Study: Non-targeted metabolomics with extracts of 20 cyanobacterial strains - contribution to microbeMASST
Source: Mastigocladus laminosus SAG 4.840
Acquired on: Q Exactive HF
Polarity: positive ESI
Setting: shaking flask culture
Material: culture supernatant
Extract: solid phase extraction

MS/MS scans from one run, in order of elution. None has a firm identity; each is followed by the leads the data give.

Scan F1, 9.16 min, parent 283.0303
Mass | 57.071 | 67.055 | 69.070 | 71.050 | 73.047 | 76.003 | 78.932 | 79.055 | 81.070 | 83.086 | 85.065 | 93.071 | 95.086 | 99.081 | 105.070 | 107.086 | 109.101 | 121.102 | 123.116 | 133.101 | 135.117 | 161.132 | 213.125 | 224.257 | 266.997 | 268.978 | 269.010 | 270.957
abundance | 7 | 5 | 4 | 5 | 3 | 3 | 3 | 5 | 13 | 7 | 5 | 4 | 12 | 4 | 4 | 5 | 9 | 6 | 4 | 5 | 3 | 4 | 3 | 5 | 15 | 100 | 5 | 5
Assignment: Likely inorganic or metal-containing ion. This scan alone may not settle the call. Estimated probability 0.78.

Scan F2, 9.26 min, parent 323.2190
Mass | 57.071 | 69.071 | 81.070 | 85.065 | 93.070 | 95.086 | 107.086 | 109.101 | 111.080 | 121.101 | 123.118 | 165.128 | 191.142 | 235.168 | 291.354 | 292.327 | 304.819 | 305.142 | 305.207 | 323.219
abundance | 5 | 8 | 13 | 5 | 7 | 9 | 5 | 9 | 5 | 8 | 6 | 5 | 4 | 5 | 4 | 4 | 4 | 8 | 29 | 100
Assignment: Low-mass fragments fit 123.118 C9H15+, 121.101 C9H13+, 111.080 C7H11O+, 109.101 C8H13+, 107.086 C8H11+, 95.086 C7H11+, 93.070 C7H9+, 85.065 C5H9O+, 81.070 C6H9+, 69.071 C5H9+.

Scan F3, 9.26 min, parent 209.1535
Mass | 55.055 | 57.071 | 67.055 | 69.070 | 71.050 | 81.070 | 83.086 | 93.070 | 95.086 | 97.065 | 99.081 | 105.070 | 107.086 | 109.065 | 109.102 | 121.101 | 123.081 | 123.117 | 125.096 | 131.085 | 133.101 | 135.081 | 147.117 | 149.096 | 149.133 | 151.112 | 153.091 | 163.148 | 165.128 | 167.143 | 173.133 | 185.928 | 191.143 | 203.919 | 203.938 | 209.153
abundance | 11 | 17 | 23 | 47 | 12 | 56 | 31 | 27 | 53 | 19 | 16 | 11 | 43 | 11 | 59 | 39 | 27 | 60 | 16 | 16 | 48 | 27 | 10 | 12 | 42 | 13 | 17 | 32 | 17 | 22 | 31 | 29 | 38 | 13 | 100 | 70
ann | C4H7+ | C4H9+ | C5H7+ | C5H9+ | C4H7O+ | C6H9+ | C6H11+ | C7H9+ | C7H11+ | C6H9O+ | C6H11O+ | C8H9+ | C8H11+ | C7H9O+ | C8H13+ | C9H13+ | C8H11O+ | C9H15+ | C8H13O+ | C10H11+ | C10H13+ | C9H11O+ | C11H15+ | C10H13O+ | C11H17+ | C10H15O+ | C9H13O2+ | C12H19+ | C11H17O+ | C11H19O+ | C13H17+ | - | C13H19O+ | - | - | C13H21O2+ (precursor)
Assignment: The ion is C13H21O2+. Estimated probability 1.00.
